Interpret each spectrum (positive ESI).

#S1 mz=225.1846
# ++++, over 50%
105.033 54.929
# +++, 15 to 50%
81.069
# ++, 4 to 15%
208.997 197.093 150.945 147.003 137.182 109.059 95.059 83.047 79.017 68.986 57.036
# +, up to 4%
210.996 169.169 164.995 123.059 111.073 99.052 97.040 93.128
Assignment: No formula scored well. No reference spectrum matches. tR 56.2 min.

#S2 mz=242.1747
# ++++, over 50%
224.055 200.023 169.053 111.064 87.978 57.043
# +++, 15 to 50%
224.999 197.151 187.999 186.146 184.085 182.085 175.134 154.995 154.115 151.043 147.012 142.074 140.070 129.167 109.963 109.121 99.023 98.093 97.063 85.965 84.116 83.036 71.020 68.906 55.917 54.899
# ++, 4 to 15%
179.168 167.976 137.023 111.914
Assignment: Tentative composition C13H24NO3+. This scan alone may not settle the call. tR 56.2 min.

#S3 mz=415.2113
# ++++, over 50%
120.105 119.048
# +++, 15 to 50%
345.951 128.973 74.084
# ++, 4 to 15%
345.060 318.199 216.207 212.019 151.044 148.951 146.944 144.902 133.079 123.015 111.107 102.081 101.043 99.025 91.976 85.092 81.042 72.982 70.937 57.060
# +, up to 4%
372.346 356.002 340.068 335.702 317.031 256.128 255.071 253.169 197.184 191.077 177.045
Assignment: Tentative composition C24H31O6+. Some main peaks are unassigned, so the spectrum may be mixed. tR 56.2 min.

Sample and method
Sample origin: Homo sapiens
Instrument: Orbitrap Eclipse
Material: plasma (NIST SRM 1950 reference material)
Method: MS/MS in quadrupole linear ion trap
Study: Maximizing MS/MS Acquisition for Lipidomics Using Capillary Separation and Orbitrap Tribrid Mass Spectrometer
Keywords: lipidomics, nanoLC, tribrid instrument
MassIVE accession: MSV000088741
